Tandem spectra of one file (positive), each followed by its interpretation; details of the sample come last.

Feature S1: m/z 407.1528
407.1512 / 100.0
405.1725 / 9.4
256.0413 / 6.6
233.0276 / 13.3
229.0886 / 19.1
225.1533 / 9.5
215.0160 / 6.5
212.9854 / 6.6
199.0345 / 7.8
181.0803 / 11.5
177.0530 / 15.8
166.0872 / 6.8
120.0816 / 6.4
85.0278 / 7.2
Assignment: Small ions: 85.0278 C4H5O2+. It comes off at 47 s.

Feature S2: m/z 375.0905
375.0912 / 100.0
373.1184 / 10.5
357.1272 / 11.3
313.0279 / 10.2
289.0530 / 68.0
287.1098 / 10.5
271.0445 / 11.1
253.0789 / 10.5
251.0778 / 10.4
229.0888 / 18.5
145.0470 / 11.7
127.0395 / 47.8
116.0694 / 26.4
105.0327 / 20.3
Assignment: Best ion formula, uncertain: C15H19O11+. This scan alone may not settle the call. It comes off at 47 s.

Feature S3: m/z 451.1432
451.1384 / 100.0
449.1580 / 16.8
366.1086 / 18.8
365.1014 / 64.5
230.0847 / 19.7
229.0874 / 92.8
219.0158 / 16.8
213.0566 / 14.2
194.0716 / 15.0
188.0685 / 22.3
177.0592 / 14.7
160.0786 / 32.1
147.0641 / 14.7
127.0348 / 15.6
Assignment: Ranked ion formulas (unconfirmed): C23H23N4O4S+ 0.08. It comes off at 48 s.

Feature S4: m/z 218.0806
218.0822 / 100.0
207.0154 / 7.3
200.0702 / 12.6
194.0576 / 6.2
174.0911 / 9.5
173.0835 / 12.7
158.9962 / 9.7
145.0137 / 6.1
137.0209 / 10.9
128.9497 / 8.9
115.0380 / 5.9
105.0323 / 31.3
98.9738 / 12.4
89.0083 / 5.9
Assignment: Losses from the precursor: H2O to 200.0702, CO2 to 174.0911. Ranked ion formulas (unconfirmed): C12H12NO3+ 0.86. The first would be C12H11NO3 as [M+H]+. Assuming C12H12NO3+: assigned ions: 200.0702 C12H10NO2+, 174.0911 C11H12NO+, 115.0380 C5H7O3+, 105.0323 C7H5O+. It comes off at 48 s.

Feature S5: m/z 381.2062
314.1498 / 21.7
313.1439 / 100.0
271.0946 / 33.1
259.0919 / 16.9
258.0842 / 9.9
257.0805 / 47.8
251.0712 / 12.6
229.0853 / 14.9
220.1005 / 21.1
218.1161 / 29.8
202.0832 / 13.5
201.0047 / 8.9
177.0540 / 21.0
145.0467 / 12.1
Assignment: Best ion formula, uncertain: C24H29O4+. This scan alone may not settle the call. It comes off at 49 s.
Assigned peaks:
313.1439: C19H21O4+ (loss of C5H8)
271.0946: C16H15O4+
257.0805: C15H13O4+
229.0853: C14H13O3+
177.0540: C10H9O3+

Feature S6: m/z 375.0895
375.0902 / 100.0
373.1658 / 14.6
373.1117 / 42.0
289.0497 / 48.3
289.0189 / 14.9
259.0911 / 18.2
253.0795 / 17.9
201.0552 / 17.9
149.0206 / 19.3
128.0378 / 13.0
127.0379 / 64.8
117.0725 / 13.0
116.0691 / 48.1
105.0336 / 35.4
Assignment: Small ions: 116.0691 C5H10NO2+. It comes off at 49 s.

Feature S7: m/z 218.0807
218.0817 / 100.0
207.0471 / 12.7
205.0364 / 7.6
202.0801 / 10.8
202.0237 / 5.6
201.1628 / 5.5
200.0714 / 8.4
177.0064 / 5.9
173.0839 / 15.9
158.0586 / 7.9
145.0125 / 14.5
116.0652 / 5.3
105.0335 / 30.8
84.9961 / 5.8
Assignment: Ion C12H12NO3+, likely [M+H]+ of C12H11NO3; structure open. It comes off at 50 s.

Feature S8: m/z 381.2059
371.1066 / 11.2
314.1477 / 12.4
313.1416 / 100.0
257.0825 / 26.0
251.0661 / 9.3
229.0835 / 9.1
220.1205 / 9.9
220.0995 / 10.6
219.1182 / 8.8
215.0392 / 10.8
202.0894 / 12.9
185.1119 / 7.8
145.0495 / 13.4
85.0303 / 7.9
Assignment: Best ion formula, uncertain: C24H29O4+. This scan alone may not settle the call. It comes off at 51 s.
Assigned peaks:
313.1416: C19H21O4+ (loss of C5H8)
229.0835: C14H13O3+
145.0495: C6H9O4+

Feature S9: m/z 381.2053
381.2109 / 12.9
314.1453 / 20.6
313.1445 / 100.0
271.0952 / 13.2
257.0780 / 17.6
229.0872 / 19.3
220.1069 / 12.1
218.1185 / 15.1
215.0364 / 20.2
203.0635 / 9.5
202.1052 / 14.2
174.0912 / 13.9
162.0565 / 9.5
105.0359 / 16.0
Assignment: Best ion formula, uncertain: C24H29O4+. This scan alone may not settle the call. It comes off at 52 s.

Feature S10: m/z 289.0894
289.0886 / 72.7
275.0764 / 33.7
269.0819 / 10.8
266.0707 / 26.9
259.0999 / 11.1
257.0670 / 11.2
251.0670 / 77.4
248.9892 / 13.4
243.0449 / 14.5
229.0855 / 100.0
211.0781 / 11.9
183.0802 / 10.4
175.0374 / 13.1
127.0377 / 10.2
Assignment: Losses from the precursor: HF to 269.0819, C6H10O5 to 127.0377. It comes off at 53 s.

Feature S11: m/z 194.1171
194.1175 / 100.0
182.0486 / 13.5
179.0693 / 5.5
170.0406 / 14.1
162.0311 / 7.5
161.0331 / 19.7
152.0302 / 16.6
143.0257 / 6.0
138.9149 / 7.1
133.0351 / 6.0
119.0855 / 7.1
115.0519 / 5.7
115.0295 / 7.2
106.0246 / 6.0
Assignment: Best ion formula, uncertain: C11H16NO2+. It comes off at 53 s.

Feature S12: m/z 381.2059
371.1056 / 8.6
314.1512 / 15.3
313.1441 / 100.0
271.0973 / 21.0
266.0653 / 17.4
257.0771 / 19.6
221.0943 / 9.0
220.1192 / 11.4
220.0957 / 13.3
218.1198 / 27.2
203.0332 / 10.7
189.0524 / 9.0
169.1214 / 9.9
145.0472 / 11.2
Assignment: Best ion formula, uncertain: C24H29O4+. This scan alone may not settle the call. It comes off at 54 s.
Assigned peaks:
314.1512: C19H22O4+•
313.1441: C19H21O4+ (loss of C5H8)
271.0973: C16H15O4+
221.0943: C16H13O+
203.0332: C11H7O4+
189.0524: C11H9O3+
169.1214: C10H17O2+

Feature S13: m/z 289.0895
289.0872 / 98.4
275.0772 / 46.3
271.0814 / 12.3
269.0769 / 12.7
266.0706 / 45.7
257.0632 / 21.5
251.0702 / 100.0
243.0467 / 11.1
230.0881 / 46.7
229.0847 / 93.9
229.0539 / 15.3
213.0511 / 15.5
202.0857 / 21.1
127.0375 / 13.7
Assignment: Losses from the precursor: CH4O to 257.0632, C2H6O to 243.0467, C6H10O5 to 127.0375. It comes off at 55 s.

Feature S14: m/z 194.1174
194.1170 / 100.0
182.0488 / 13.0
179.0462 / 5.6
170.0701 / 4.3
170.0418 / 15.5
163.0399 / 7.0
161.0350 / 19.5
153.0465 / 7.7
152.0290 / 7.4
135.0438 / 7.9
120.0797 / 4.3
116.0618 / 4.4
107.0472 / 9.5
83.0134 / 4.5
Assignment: Ion C11H16NO2+, likely [M+H]+ of C11H15NO2; structure open. It comes off at 55 s.

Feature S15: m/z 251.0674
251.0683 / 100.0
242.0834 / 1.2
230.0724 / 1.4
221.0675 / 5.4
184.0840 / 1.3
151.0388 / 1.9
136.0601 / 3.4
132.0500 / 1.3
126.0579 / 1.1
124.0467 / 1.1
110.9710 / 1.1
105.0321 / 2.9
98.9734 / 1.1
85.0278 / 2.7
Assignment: Best ion formula, uncertain: C14H12NaO3+. This ion alone may not settle the call. It comes off at 56 s.

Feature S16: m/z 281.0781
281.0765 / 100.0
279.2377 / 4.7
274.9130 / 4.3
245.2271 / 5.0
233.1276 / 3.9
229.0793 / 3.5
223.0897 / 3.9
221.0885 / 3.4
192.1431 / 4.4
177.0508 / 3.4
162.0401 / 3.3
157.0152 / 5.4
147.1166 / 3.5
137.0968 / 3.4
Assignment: Best ion formula, uncertain: C15H14NaO4+. This scan alone may not settle the call. It comes off at 57 s.

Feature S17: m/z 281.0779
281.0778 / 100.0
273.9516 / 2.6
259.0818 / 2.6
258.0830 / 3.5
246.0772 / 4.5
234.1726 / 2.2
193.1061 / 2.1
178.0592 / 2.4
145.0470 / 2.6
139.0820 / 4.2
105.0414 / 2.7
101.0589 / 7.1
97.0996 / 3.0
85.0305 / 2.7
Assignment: Small ions: 97.0996 C7H13+. It comes off at 59 s.

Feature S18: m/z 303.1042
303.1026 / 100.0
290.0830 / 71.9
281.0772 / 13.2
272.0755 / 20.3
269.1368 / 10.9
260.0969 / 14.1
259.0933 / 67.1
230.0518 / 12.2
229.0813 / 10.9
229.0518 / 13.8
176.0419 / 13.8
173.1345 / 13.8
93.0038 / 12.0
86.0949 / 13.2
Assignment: Not annotated. It comes off at 59 s.

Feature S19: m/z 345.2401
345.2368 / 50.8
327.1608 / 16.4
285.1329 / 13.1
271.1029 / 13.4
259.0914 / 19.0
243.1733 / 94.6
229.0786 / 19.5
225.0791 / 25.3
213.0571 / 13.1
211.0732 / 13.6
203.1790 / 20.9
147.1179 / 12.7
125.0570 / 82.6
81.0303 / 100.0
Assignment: Best ion formula, uncertain: C20H34NaO3+. It comes off at 63 s.
Assigned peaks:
345.2368: precursor
243.1733: C17H23O+
203.1790: C15H23+
125.0570: C5H10NaO2+
81.0303: C3H6NaO+

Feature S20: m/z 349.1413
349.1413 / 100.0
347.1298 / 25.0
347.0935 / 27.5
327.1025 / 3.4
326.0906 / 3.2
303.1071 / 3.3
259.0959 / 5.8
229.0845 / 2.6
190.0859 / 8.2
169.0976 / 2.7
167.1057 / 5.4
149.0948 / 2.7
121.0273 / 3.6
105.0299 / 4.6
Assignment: The ion is C20H22NaO4+. This ion alone may not settle the call. It comes off at 64 s.

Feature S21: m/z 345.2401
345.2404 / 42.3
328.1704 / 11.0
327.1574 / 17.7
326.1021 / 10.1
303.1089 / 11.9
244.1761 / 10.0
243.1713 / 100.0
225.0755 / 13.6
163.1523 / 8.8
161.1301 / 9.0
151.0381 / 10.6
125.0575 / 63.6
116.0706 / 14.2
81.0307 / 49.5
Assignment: Best ion formula, uncertain: C20H34NaO3+. It comes off at 65 s.
Assigned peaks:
345.2404: precursor
243.1713: C15H24NaO+
125.0575: C5H10NaO2+
81.0307: C3H6NaO+
Possible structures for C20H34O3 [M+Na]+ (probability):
CC1=CCC2(C)CCC(O)(C(C)C)C2C(OC(=O)CC(C)C)C1, p=0.06
CCC(C)C(=O)OC(C)(C)C12CC3CC(C1)C(C(C)(C)O)(C3)C2, p=0.04
other, p=0.90

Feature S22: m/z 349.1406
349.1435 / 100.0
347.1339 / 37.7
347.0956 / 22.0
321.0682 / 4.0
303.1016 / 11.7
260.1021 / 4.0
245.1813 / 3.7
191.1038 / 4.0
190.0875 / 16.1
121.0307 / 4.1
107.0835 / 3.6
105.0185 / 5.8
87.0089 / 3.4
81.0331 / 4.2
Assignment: Small ions: 105.0185 C3H5O4+. It comes off at 67 s.

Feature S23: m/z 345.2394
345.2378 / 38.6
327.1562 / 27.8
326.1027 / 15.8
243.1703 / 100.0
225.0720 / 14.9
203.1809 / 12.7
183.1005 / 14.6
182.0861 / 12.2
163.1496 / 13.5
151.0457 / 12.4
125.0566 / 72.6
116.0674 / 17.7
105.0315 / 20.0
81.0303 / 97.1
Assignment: Best ion formula, uncertain: C20H34NaO3+. It comes off at 67 s.
Assigned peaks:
345.2378: precursor
243.1703: C15H24NaO+
183.1005: C10H15O3+
125.0566: C5H10NaO2+
105.0315: C5H6NaO+
81.0303: C3H6NaO+

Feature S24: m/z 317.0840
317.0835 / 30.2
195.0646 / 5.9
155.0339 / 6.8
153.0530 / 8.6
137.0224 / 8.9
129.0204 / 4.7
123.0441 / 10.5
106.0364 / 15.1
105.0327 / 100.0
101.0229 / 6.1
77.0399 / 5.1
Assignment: Small ions: 123.0441 C7H7O2+, 101.0229 C4H5O3+. It comes off at 67 s.

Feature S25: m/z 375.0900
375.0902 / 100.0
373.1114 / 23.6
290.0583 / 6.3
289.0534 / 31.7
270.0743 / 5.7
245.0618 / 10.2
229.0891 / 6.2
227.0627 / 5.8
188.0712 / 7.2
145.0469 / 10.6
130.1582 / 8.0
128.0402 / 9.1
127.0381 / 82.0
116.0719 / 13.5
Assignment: Ion C13H20NaO11+, likely [M+Na]+ of C13H20O11; structure open. This scan alone may not settle the call. It comes off at 67 s.
Assigned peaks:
375.0902: precursor
245.0618: C8H14NaO7+
145.0469: C4H10NaO4+
127.0381: C6H7O3+
Possible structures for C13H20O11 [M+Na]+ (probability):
CC(C)(OC1OC(COC(=O)CC(=O)O)C(O)C(O)C1O)C(=O)O (in silico), p=0.12
other, p=0.88

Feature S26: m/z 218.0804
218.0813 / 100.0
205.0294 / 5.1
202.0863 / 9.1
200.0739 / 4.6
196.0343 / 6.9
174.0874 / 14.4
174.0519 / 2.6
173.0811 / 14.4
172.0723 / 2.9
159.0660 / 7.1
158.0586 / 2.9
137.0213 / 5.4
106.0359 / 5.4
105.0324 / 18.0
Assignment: Ion C12H12NO3+, likely [M+H]+ of C12H11NO3; structure open. It comes off at 67 s.

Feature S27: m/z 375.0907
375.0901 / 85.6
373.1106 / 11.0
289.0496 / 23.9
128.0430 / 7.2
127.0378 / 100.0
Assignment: Ion C13H20NaO11+, likely [M+Na]+ of C13H20O11; structure open. This scan alone may not settle the call. It comes off at 68 s.
Assigned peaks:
375.0901: precursor
127.0378: C6H7O3+
Possible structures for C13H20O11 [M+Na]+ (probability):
CC(C)(OC1OC(COC(=O)CC(=O)O)C(O)C(O)C1O)C(=O)O (in silico), p=0.11
other, p=0.89

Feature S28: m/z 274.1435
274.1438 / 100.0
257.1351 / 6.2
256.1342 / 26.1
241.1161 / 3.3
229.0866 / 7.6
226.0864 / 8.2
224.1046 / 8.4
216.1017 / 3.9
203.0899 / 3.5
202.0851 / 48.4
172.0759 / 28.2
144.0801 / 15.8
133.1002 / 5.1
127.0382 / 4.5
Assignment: Ion C16H20NO3+, likely [M+H]+ of C16H19NO3; structure open. Class: Quinolines and derivatives. It comes off at 68 s.
Assigned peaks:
274.1438: precursor
229.0866: C14H13O3+ (loss of C2H7N)
226.0864: C14H12NO2+ (loss of C2H8O)
224.1046: C15H14NO+ (loss of CH6O2)
216.1017: C13H14NO2+ (loss of C3H6O)
202.0851: C12H12NO2+ (loss of C4H8O)
172.0759: C11H10NO+
144.0801: C10H10N+
133.1002: C10H13+
127.0382: C6H7O3+
Possible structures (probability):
COc1c(CC2OC2(C)C)c(=O)n(C)c2ccccc12 as [M+H]+, p=0.14
Edulinine, COc1c(CC(O)C(C)(C)O)c(=O)n(C)c2ccccc12 as [M+H-H2O]+, p=0.11
Orijanone, COc1c(CC(=O)C(C)C)c(=O)n(C)c2ccccc12 as [M+H]+, p=0.11
COc1c2c(nc3c(C)cccc13)OC(C(C)(C)O)C2 as [M+H]+ (in silico), p=0.06
other, p=0.58

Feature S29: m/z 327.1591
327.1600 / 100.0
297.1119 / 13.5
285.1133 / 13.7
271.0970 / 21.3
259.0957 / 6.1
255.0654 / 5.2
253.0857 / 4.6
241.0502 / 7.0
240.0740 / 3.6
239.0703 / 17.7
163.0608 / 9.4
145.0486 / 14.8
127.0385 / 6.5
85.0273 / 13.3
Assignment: Losses from the precursor: C4H8 to 271.0970, C5H8 to 259.0957. Ranked ion formulas (unconfirmed): C20H23O4+ 0.82. Assuming C20H23O4+: peaks explained: 297.1119 C18H17O4+, 271.0970 C16H15O4+, 259.0957 C15H15O4+, 255.0654 C15H11O4+, 253.0857 C16H13O3+, 241.0502 C14H9O4+, 239.0703 C15H11O3+, 145.0486 C6H9O4+, 127.0385 C6H7O3+, 85.0273 C4H5O2+. It comes off at 70 s.

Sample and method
Species: Citrus sinensis
Mass spectrometer: maXis 4G
Preparation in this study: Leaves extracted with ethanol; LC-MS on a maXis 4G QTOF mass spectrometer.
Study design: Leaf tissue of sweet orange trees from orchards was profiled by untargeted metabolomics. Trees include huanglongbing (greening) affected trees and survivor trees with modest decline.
Method: maXis 4G LC-MS
Extract: ethanol
Material: leaf
Project: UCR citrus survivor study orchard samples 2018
Tags: citrus, greening, HLB, leaf, orchard, florida
MassIVE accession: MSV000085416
